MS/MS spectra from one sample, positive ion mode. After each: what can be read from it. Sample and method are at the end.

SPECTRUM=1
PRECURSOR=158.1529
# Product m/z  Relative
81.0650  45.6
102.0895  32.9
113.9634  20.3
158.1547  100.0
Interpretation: Best ion formula, uncertain: C9H20NO+. A better scan would help confirm this. tR 4.5 min.

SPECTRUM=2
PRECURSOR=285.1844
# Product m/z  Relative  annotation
121.0644  100.0  C8H9O+
122.0688  12.5
133.0992  12.0
135.0782  11.3
147.1164  36.5  C11H15+
149.1373  11.7
151.1101  38.6
267.1747  13.8  C19H23O+
268.1748  16.9
285.1855  93.2  C19H25O2+ precursor
Interpretation: [M+H]+ of C19H24O2; probably Androsta-1,4-Dien-3,17-Dione, CC12C=CC(=O)C=C1CCC1C2CCC2(C)C(=O)CCC12 or a near isomer. A better scan would help confirm this. Estimated probability 0.83. tR 4.5 min.
Chance of each structure: Androsta-1,4-Dien-3,17-Dione, CC12C=CC(=O)C=C1CCC1C2CCC2(C)C(=O)CCC12 as [M+H]+: 0.32; CC12CCC3C(CCC4=CC(=O)C=CC43C)C1CC(=O)C2 as [M+H]+: 0.10; CC12C=CC(=O)C=C1CCC1C2CCC2(C)C(O)CCC12O as [M+H-H2O]+: 0.08; CC12C=CC(=O)C=C1CCC1C2CCC2(C)C(O)=CCC12 as [M+H]+: 0.04; none of these: 0.46

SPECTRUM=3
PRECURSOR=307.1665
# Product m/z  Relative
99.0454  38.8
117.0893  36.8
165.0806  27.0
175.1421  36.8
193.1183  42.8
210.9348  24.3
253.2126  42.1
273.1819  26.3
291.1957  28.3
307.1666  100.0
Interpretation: Ion formula C19H24NaO2+; adduct and structure open. This ion alone may not settle the call. tR 4.6 min.

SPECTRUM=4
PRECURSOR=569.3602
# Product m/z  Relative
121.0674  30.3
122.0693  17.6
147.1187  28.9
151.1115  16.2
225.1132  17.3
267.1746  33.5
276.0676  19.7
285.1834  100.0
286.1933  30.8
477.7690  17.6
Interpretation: Ion formula C38H49O4+; adduct and structure open. A better scan would help confirm this. Much of the strong signal is not assigned to this ion. tR 4.6 min.

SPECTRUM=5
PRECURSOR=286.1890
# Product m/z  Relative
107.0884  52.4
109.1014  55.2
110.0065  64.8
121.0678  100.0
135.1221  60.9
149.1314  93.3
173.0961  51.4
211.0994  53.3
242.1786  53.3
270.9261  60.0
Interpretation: By mass alone: 109.1014 C8H13+. tR 4.7 min.

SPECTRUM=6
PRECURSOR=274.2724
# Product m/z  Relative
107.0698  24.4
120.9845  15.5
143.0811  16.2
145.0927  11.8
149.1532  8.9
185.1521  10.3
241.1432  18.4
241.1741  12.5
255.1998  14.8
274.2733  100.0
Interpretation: Best ion formula, uncertain: C16H36NO2+. A better scan would help confirm this. tR 4.8 min.

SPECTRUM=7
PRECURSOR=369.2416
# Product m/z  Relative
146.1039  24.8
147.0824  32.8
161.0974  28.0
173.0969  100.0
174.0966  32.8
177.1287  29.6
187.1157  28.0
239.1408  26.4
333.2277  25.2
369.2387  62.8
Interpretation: Best ion formula, uncertain: C24H33O3+. A better scan would help confirm this. Much of the strong signal is not assigned to this ion. tR 4.8 min.

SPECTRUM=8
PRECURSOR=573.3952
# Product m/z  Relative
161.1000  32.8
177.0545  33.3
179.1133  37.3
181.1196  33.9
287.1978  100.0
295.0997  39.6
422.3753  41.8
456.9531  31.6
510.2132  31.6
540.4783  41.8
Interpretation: Best ion formula, uncertain: C38H53O4+. This ion alone may not settle the call. Much of the strong signal is not assigned to this ion. tR 4.9 min.

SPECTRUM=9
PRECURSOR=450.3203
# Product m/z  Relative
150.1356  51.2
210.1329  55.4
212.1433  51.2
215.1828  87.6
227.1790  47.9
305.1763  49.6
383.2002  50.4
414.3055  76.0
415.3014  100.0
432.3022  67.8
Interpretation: Best ion formula, uncertain: C26H44NO5+. Much of the strong signal is not assigned to this ion. tR 5.0 min.

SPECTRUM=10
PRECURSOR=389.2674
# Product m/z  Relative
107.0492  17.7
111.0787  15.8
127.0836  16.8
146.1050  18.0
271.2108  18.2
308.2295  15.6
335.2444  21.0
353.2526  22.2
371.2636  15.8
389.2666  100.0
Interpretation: Ion formula C24H37O4+; adduct and structure open. A better scan would help confirm this. Much of the strong signal is not assigned to this ion. tR 5.0 min.

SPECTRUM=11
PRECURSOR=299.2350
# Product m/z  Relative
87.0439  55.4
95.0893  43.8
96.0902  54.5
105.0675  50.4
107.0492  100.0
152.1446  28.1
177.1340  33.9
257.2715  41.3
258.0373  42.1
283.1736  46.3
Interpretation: Best ion formula, uncertain: C21H31O+. May be an in-source fragment. Much of the strong signal is not assigned to this ion. tR 5.2 min.

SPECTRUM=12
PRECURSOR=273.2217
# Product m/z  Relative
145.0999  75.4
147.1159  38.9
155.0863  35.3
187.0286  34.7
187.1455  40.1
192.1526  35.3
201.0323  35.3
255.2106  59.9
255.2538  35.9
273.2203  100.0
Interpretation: Ion formula C19H29O+; adduct and structure open. tR 5.3 min.

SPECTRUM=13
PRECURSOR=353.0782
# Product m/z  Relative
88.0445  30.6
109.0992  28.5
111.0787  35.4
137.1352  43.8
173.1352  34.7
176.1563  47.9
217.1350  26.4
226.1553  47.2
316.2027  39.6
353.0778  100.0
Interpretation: Best ion formula, uncertain: C18H18KO5+. This ion alone may not settle the call. Much of the strong signal is not assigned to this ion. tR 5.6 min.

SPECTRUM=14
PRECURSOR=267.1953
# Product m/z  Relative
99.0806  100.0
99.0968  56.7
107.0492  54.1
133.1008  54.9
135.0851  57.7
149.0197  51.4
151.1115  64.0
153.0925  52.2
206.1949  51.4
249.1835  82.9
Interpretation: Best ion formula, uncertain: C16H27O3+. tR 5.7 min.

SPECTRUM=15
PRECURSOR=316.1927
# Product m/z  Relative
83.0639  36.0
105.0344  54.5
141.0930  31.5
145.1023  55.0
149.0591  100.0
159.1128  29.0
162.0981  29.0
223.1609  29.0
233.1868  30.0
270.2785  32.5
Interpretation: No annotation. tR 5.7 min.

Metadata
Species: Homo sapiens
Instrument: maXis
Time: week 8
Material: skin swab, Armpit
Treatment: personal products resumed
Method: C18 positive ESI, maXis Q-TOF
Clinical group: healthy
Project: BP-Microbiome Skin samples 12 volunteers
